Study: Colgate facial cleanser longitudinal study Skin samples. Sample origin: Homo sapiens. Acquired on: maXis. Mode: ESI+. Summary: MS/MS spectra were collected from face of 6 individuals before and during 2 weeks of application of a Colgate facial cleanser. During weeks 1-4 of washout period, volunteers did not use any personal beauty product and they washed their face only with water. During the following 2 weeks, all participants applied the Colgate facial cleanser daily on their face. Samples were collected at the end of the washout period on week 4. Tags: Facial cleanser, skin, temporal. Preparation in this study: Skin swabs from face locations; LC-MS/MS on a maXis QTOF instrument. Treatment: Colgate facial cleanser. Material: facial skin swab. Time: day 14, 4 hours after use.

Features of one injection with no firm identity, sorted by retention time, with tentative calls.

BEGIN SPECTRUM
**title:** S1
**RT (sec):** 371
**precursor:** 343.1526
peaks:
163.0739/999(C10H11O2+ (piece *CC(C)OC(=O)c1ccccc1)) 105.0345/145(C7H5O+ benzoyl) 341.3536/124 296.2968/65
164.0816/63 341.2186/45 106.0364/42 265.2139/34
99.0425/33 297.3017/32 240.2448/32 246.1949/31
341.2628/29 117.0530/23
END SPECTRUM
Likely Di(propylene glycol) dibenzoate, CC(COCC(C)OC(=O)c1ccccc1)OC(=O)c1ccccc1 (C20H22O5, [M+H]+).
Chance of each structure for C20H22O5 [M+H]+: Di(propylene glycol) dibenzoate, CC(COCC(C)OC(=O)c1ccccc1)OC(=O)c1ccccc1: 79% | 2-(2-benzoyloxypropoxy)propyl benzoate, CC(COC(=O)c1ccccc1)OCC(C)OC(=O)c1ccccc1: 6% | 3-(2-benzoyloxypropoxy)propyl benzoate, CC(COCCCOC(=O)c1ccccc1)OC(=O)c1ccccc1: 4% | something else: 11%

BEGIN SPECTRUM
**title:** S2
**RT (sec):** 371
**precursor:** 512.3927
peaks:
512.3936/999(C29H54NO6+ precursor) 312.2876/547(C19H38NO2+) 255.2321/151(C16H31O2+) 313.2939/75
123.1171/71(C9H15+) 429.3188/48(C24H45O6+ loss of C5H9N) 256.2348/44 430.3201/28
272.2563/17 242.2846/17 149.1318/16 338.3037/14
177.1314/13 106.0494/12
END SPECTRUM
Ion formula probably C29H54NO6+. A better scan would help confirm this.

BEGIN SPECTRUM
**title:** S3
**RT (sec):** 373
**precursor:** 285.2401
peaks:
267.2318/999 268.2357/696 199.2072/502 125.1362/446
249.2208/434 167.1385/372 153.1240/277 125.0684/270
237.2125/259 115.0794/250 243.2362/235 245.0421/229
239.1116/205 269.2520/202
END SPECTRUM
Ion formula probably C17H33O3+. Some main peaks are unassigned, so the spectrum may be mixed.

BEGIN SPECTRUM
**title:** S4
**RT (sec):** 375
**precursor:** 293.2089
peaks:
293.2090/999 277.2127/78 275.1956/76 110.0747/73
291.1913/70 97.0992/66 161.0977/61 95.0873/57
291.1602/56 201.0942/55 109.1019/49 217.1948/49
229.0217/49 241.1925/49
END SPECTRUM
Composition C16H30NaO3+; not identified further. This ion alone may not settle the call.

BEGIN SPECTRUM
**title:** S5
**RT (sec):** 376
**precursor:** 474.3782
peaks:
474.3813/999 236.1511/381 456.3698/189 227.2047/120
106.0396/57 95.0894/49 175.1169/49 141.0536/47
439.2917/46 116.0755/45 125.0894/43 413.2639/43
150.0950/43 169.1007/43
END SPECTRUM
Ion formula probably C26H52NO6+.

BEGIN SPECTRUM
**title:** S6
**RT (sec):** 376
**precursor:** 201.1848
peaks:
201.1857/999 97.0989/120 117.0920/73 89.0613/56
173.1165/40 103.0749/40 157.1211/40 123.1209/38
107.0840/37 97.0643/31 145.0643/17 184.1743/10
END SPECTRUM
Ion formula probably C12H25O2+.

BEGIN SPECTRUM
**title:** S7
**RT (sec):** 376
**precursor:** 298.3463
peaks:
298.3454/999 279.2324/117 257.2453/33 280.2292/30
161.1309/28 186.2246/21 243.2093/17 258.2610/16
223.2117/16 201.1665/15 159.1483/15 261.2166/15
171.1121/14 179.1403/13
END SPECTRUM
Ion formula probably C20H44N+.

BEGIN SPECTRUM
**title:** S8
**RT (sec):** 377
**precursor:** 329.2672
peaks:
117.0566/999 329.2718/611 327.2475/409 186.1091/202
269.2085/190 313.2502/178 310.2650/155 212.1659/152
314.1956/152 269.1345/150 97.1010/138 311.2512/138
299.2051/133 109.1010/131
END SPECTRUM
By mass alone: 109.1010 C8H13+, 97.1010 C7H13+. No formula scored well. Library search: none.

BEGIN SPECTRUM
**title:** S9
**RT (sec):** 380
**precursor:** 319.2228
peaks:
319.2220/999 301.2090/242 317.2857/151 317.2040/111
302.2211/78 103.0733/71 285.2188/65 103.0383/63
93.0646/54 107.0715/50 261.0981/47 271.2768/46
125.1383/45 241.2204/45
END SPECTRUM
Ion formula probably C18H32NaO3+. A better scan would help confirm this.

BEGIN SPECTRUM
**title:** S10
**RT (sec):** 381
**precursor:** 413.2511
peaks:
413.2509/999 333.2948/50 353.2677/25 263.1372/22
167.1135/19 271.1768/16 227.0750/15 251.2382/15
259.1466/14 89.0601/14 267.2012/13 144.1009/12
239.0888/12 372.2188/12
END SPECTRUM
Precursor loses SO3 to 333.2948. By mass alone: 89.0601 C4H9O2+. Possible markers: 89.0601 (polyethylene glycol unit). No formula scored well. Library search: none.

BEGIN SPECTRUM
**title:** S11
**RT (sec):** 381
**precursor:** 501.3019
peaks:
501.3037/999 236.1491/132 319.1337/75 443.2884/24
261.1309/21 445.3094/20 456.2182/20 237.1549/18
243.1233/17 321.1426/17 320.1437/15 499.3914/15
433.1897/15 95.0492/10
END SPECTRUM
Composition C24H46NaO9+; not identified further. A better scan would help confirm this.

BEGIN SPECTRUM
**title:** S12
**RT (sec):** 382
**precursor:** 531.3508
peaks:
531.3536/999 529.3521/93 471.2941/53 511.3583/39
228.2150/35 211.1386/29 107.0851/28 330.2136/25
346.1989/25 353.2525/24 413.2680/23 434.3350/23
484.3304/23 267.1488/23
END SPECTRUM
Composition C26H52NaO9+; not identified further. This ion alone may not settle the call.

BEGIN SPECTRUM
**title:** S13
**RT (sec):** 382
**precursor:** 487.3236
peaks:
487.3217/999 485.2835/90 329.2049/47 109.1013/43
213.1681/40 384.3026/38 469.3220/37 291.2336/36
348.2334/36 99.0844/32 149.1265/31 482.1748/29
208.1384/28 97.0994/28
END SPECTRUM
Ion formula probably C24H48NaO8+. This ion alone may not settle the call.

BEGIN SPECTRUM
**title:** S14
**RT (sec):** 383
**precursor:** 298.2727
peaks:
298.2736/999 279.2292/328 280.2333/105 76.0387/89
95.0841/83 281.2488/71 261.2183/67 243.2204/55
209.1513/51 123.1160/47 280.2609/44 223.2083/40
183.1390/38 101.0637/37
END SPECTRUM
Composition C18H36NO2+; not identified further.

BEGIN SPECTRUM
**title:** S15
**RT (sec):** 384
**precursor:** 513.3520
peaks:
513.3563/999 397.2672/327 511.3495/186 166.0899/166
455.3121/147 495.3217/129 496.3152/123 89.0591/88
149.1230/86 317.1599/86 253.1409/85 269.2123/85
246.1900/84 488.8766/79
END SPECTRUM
By mass alone: 89.0591 C4H9O2+. Possible markers: 89.0591 (polyethylene glycol unit). No formula scored well. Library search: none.

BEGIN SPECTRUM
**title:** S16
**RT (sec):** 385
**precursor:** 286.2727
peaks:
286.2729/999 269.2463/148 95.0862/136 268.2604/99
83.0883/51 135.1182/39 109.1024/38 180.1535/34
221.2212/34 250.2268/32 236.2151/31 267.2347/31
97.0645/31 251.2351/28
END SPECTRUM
Tentatively Pentadecanoyl Ethanolamide, CCCCCCCCCCCCCCC(=O)NCCO or a related isomer (C17H35NO2, [M+H]+).

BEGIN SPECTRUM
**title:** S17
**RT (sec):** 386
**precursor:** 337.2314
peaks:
337.2337/999(C18H34NaO4+ precursor) 291.1927/164(C16H28NaO3+ loss of C2H6O) 259.1264/76 169.1564/69
221.1889/58 151.1126/53(C10H15O+ loss of C8H19NaO3) 297.2422/53(C18H33O3+ loss of HNaO) 159.1157/50(C12H15+ loss of C6H19NaO4)
279.2343/50 91.0502/49 193.1207/46(C10H18NaO2+ loss of C8H16O2) 335.2884/45
245.1738/44(C13H25O4+ loss of C5H9Na) 293.2129/44
END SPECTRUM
A weak lead: MG 15:1, C18H34O4, [M+Na]+. This ion alone may not settle the call.

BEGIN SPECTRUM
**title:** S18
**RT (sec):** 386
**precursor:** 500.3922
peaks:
500.3909/999(C28H54NO6+ precursor) 236.1487/474(C10H22NO5+) 482.3792/157(C28H52NO5+ loss of H2O) 497.3625/80
237.1427/60 498.3562/36 219.1421/33 483.3895/27
179.0511/22 301.0734/21 251.0879/20 248.2448/19
439.3092/19 317.2589/18
END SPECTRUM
Ion C28H54NO6+, likely [M+H]+ of C28H53NO6; structure open.

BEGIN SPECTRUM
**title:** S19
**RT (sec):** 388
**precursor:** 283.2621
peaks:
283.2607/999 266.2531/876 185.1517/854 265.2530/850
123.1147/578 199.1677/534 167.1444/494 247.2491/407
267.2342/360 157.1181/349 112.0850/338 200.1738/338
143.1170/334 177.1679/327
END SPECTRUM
Composition C18H35O2+; not identified further. Some main peaks are unassigned, so the spectrum may be mixed.

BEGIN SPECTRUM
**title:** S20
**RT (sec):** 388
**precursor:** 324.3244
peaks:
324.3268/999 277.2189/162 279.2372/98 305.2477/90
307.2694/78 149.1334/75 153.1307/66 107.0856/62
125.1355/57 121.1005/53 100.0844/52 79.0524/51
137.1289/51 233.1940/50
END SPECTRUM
Ion formula probably C21H42NO+. A better scan would help confirm this.

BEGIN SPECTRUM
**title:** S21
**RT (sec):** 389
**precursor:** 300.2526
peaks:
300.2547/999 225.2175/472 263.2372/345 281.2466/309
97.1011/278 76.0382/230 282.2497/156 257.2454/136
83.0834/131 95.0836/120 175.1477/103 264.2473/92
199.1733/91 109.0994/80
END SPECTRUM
Ion formula probably C17H34NO3+.

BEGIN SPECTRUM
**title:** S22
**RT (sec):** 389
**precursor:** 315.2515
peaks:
223.2036/999(C15H27O+ loss of C3H8O3) 139.1119/344(C9H15O+ loss of C9H20O3) 205.1909/323 297.2397/308(C18H33O3+ loss of H2O)
241.2099/198 224.2048/184 137.1329/181(C10H17+ loss of C8H18O4) 281.2505/153
220.2073/151 121.1016/141(C9H13+ loss of C9H22O4) 118.0853/135 230.1375/135
296.2362/127 123.1144/122
END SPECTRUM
Ion C18H35O4+, likely [M+H]+ of C18H34O4; structure open.

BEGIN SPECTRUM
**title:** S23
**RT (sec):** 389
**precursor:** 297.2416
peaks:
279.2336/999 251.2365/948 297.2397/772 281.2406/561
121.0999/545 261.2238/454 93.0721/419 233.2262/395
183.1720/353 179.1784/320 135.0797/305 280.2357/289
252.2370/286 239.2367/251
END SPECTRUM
Composition C18H33O3+; not identified further.

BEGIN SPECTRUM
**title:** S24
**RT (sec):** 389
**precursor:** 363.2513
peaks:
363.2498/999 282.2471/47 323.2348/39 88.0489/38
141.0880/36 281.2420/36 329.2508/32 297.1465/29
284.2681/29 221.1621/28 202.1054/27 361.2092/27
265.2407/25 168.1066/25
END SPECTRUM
Ion formula probably C22H35O4+. A better scan would help confirm this.

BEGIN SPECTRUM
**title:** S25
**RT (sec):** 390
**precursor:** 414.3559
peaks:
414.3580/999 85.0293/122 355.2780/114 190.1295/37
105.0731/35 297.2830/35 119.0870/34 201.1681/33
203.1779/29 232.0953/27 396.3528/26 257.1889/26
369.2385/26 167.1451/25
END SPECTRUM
Ion formula probably C24H48NO4+.

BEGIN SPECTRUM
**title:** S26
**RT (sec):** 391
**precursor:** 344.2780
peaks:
106.0505/999(C3H8NO3+) 117.0543/720(C5H9O3+) 344.2784/589(C19H38NO4+ precursor) 97.1029/165
324.3205/164 95.0875/64 239.2337/62 326.2685/61(C19H36NO3+ loss of H2O)
123.1148/55 325.3320/55 99.1091/54 121.0956/54
247.1719/53 105.0677/51
END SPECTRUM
Composition C19H38NO4+; not identified further. A better scan would help confirm this.

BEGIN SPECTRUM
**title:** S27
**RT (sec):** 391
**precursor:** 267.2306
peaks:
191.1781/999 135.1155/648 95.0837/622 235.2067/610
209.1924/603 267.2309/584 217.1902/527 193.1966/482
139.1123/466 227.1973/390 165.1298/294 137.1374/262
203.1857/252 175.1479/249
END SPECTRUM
A weak lead: FA 16:2 methyl ester, C17H30O2, [M+H]+.

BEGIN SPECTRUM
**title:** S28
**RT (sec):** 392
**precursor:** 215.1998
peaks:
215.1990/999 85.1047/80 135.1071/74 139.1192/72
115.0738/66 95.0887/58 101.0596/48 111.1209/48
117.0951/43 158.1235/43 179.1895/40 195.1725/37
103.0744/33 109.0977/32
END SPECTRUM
Ion C13H27O2+, likely [M+H]+ of C13H26O2; structure open.

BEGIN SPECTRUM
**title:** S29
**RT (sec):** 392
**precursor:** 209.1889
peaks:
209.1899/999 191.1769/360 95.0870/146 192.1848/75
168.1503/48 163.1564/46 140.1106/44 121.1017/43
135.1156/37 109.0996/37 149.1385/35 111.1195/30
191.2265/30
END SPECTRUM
Composition C14H25O+; not identified further. A better scan would help confirm this.
